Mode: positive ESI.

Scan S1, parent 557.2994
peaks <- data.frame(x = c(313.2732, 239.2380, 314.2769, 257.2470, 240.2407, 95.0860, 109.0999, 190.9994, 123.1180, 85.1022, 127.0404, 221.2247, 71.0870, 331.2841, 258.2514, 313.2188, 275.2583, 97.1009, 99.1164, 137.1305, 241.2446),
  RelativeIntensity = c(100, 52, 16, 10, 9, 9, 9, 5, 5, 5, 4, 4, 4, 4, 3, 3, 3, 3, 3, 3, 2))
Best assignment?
Tentatively the lipid SQMG 16:0 (C25H48O11S, [M+H]+). Estimated probability 0.66. Retention time: 419 s.
Annotated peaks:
  85.1022 C6H13+
  95.0860 C7H11+
  239.2380 C16H31O+
  257.2470 C16H33O2+
  313.2732 C19H37O3+

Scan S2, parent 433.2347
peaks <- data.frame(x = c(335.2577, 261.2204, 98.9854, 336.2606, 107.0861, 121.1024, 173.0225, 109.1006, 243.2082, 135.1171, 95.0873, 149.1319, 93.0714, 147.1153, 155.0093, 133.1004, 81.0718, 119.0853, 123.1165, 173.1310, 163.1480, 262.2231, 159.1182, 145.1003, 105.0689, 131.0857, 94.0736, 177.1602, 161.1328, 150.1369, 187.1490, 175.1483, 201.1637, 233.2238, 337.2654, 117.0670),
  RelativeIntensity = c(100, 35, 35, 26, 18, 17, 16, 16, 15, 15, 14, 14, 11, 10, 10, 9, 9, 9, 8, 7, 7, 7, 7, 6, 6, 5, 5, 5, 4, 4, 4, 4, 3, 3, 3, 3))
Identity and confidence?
C21H38O7P+; most likely C21H37O7P as [M+H]+. No structure assigned. Class: Glycerophospholipids. Estimated probability 0.88. Retention time: 403 s.
Annotated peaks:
  105.0689 C8H9+
  107.0861 C8H11+
  109.1006 C8H13+
  119.0853 C9H11+
  123.1165 C9H15+
  131.0857 C10H11+
  133.1004 C10H13+
  135.1171 C10H15+
  145.1003 C11H13+
  149.1319 C11H17+
  155.0093 C3H8O5P+
  161.1328 C12H17+
  163.1480 C12H19+
  261.2204 C18H29O+ (loss of C3H9O6P)
  335.2577 C21H35O3+ (loss of H3PO4)

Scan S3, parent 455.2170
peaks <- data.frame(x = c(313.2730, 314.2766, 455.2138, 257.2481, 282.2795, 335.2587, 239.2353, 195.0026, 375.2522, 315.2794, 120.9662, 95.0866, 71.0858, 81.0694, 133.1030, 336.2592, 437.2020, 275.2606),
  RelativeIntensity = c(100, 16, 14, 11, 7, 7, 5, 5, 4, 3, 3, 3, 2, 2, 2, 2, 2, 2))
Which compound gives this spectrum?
Tentatively the lipid LPA 18:3 (C21H37O7P, [M+Na]+). This scan alone may not settle the call. Estimated probability 0.60. Retention time: 411 s.
Annotated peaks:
  195.0026 C3H9NaO6P+
  239.2353 C16H31O+
  257.2481 C16H33O2+ (loss of C5H4NaO5P)
  313.2730 C19H37O3+ (loss of C2NaO4P)
  455.2138 C21H37NaO7P+ precursor

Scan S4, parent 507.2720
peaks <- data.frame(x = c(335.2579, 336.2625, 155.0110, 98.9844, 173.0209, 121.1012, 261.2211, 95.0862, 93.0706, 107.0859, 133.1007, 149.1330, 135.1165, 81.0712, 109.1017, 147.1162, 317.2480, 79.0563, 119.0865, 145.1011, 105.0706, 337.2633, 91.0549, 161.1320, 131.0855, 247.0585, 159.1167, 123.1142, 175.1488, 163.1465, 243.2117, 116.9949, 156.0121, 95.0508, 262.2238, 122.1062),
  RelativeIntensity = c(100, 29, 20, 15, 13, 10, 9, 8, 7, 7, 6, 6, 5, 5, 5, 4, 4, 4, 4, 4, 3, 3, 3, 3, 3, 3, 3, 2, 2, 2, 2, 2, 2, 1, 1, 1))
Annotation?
Probably LPG 18:3, C24H43O9P, as [M+H]+. Estimated probability 0.75. Retention time: 395 s.
Annotated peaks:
  93.0706 C7H9+
  95.0862 C7H11+
  98.9844 H4O4P+
  107.0859 C8H11+
  109.1017 C8H13+
  121.1012 C9H13+
  133.1007 C10H13+
  135.1165 C10H15+
  147.1162 C11H15+
  149.1330 C11H17+
  155.0110 C3H8O5P+
  173.0209 C3H10O6P+
  261.2211 C18H29O+
  317.2480 C21H33O2+ (loss of C3H11O7P)
  335.2579 C21H35O3+ (loss of C3H9O6P)

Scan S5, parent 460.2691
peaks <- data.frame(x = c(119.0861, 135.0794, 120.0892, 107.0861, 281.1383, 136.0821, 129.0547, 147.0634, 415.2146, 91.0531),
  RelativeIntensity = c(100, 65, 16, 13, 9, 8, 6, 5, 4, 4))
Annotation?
Small ions: 119.0861 C9H11+, 107.0861 C8H11+. No formula scored well. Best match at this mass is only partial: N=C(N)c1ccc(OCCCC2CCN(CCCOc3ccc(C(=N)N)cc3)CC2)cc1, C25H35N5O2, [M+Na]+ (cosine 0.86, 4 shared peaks). Retention time: 378 s.

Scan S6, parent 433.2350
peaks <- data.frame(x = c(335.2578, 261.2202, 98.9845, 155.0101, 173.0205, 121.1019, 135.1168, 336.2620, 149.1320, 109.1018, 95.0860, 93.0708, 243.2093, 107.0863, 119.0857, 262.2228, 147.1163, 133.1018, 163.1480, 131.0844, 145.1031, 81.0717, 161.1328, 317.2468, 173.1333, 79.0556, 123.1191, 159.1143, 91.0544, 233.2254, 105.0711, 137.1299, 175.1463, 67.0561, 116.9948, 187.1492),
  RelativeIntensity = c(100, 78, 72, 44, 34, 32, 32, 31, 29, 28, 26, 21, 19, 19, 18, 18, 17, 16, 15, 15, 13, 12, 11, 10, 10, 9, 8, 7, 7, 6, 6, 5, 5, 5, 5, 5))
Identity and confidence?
C21H38O7P+; most likely C21H37O7P as [M+H]+. No structure assigned. Class: Glycerophospholipids. Estimated probability 0.90. Retention time: 409 s.
Annotated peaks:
  91.0544 C7H7+
  93.0708 C7H9+
  95.0860 C7H11+
  98.9845 H4O4P+
  107.0863 C8H11+
  109.1018 C8H13+
  119.0857 C9H11+
  121.1019 C9H13+
  131.0844 C10H11+
  133.1018 C10H13+
  135.1168 C10H15+
  147.1163 C11H15+
  149.1320 C11H17+
  155.0101 C3H8O5P+
  161.1328 C12H17+
  163.1480 C12H19+
  173.0205 C3H10O6P+
  173.1333 C13H17+
  187.1492 C14H19+
  233.2254 C17H29+
  243.2093 C18H27+ (loss of C3H11O7P)
  261.2202 C18H29O+ (loss of C3H9O6P)
  335.2578 C21H35O3+ (loss of H3PO4)

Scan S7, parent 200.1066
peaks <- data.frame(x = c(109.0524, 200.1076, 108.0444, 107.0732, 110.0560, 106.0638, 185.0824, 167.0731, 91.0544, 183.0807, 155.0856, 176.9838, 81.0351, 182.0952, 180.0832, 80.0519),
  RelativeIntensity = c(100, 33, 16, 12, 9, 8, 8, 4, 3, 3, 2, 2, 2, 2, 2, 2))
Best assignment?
[M+H]+ of C13H13NO; a weak lead is 3-(4-methylanilino)phenol, Cc1ccc(Nc2cccc(O)c2)cc1 or something close to it. Class: Benzene and substituted derivatives. Estimated probability 0.50. Retention time: 336 s.
Annotated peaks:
  107.0732 C7H9N+•
  108.0444 C6H6NO+ (loss of C7H8)
  109.0524 C6H7NO+•
  200.1076 C13H14NO+ precursor

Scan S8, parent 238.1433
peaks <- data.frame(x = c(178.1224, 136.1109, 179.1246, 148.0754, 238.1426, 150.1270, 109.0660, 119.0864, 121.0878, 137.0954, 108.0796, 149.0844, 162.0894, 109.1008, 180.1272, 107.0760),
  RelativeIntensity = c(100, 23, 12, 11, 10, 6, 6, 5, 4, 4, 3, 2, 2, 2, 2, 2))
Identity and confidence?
C13H20NO3+; most likely C13H19NO3 as [M+H]+. No structure assigned. Estimated probability 0.89. Retention time: 324 s.
Annotated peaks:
  119.0864 C9H11+ (loss of C4H9NO3)
  136.1109 C9H14N+ (loss of C4H6O3)
  137.0954 C9H13O+ (loss of C4H7NO2)
  148.0754 C9H10NO+ (loss of C4H10O2)
  150.1270 C10H16N+ (loss of C3H4O3)
  178.1224 C11H16NO+ (loss of C2H4O2)
  238.1426 C13H20NO3+ precursor

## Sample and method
Source given for the study: food metagenome
Acquired on: maXis
Preparation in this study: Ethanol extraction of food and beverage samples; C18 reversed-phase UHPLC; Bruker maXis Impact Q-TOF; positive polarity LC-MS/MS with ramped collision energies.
Material: food and beverage
Method: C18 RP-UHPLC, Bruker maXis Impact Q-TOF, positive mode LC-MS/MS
Extract: ethanol
Project: Global Foodomics dataset 3500
